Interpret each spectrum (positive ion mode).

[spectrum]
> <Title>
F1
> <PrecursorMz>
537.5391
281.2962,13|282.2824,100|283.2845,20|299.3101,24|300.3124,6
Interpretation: Ion formula probably C34H69N2O2+. A better scan would help confirm this. Some main peaks are unassigned, so the spectrum may be mixed. Eluted at 11.7 min.

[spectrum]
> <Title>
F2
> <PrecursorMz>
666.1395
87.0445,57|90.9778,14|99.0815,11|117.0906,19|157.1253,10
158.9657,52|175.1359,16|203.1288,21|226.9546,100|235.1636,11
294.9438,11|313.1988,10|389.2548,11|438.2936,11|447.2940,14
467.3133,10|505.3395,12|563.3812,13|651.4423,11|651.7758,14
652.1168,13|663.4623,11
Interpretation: Small ions: 99.0815 C6H11O+, 87.0445 C4H7O2+. Eluted at 11.4 min.

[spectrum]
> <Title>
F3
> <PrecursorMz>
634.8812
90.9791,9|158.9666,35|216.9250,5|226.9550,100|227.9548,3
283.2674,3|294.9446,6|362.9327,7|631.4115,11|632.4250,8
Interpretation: Likely inorganic or metal-containing ion. Estimated probability 0.80. Eluted at 11.3 min.

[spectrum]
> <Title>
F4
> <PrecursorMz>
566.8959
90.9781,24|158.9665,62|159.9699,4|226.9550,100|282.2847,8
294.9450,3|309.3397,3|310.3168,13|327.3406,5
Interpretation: Likely inorganic or metal-containing ion. Estimated probability 0.80. Eluted at 11.1 min.

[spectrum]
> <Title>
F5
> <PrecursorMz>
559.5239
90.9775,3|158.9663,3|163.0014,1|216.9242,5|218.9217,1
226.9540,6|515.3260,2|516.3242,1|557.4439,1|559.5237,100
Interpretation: Likely inorganic or metal-containing ion. Estimated probability 0.80. Eluted at 11.6 min.

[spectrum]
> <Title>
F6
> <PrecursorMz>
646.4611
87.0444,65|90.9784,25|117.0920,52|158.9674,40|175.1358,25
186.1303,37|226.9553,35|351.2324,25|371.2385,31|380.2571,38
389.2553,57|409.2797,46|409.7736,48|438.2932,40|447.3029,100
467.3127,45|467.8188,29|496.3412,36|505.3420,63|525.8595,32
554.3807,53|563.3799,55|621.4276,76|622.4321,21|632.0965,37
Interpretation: Small ions: 117.0920 C6H13O2+, 87.0444 C4H7O2+. Eluted at 11.2 min.

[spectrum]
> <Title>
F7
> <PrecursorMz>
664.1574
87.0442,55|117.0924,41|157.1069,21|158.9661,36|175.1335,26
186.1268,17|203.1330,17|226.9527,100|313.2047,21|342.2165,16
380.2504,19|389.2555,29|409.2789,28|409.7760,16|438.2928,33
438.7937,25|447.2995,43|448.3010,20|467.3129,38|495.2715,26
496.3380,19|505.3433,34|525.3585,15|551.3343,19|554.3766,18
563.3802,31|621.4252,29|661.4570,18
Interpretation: Small ions: 117.0924 C6H13O2+, 87.0442 C4H7O2+. Eluted at 11.6 min.

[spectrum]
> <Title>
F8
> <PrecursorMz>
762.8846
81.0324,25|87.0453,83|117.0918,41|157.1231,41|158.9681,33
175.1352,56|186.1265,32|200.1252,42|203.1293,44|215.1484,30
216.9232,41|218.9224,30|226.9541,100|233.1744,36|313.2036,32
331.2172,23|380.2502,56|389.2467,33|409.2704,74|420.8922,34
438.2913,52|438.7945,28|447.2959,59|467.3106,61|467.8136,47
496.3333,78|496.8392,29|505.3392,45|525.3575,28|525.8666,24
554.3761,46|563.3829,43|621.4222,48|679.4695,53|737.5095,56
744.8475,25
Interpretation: Small ions: 117.0918 C6H13O2+, 87.0453 C4H7O2+. Eluted at 11.3 min.

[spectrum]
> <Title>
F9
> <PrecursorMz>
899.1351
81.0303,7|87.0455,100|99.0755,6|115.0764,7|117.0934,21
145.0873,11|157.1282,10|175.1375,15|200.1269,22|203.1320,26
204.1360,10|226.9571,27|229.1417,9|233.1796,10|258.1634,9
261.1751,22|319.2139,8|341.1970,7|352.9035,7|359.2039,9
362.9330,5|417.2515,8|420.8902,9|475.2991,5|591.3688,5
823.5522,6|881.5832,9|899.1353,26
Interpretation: Small ions: 145.0873 C7H13O3+, 115.0764 C6H11O2+. Eluted at 10.8 min.

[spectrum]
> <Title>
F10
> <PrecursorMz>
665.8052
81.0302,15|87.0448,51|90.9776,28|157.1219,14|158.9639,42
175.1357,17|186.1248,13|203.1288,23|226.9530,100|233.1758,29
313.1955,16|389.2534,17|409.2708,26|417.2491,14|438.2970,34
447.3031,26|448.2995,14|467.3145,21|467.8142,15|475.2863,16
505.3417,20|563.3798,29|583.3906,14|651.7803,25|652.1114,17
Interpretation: Likely inorganic or metal-containing ion. A better scan would help confirm this. Estimated probability 0.78. Eluted at 11.5 min.

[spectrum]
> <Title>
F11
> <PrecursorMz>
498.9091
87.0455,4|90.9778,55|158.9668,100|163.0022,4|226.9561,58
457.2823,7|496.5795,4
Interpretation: Likely inorganic or metal-containing ion. Estimated probability 0.80. Eluted at 11.0 min.

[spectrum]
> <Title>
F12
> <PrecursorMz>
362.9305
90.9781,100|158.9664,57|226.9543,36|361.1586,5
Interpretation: Likely inorganic or metal-containing ion. Estimated probability 0.80. Eluted at 11.5 min.

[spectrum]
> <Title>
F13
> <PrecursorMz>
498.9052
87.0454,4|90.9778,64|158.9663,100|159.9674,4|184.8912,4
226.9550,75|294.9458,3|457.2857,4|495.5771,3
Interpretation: Reads as salt cluster ion (C7H3O10F6Na6+). Estimated probability 0.96. Eluted at 11.6 min.

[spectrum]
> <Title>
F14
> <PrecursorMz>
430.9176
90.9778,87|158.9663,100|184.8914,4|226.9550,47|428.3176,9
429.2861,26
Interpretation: Reads as salt cluster ion (C6H6O12Na7+). Estimated probability 0.84. Eluted at 11.4 min.

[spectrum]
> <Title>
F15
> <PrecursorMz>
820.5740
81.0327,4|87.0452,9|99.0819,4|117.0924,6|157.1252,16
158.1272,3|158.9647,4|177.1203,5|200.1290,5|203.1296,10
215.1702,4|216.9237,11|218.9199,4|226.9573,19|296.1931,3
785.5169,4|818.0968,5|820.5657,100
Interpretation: Small ions: 117.0924 C6H13O2+, 87.0452 C4H7O2+. Eluted at 11.0 min.

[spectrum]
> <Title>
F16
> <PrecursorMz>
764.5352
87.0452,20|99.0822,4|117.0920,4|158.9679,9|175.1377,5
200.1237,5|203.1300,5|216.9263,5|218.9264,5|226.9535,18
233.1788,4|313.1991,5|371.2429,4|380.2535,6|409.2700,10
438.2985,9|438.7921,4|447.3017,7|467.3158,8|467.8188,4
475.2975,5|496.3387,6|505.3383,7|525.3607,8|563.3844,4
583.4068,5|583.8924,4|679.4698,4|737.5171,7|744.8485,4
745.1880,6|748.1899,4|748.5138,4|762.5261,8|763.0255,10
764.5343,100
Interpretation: Small ions: 117.0920 C6H13O2+, 87.0452 C4H7O2+. Eluted at 11.3 min.

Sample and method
Source: Mus musculus
Mass spectrometer: maXis
Preparation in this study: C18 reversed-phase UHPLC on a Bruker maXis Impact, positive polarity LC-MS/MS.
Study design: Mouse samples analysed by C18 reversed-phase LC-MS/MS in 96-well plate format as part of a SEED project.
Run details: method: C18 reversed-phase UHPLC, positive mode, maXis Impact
Dataset: SEED - select analysis files
Accession: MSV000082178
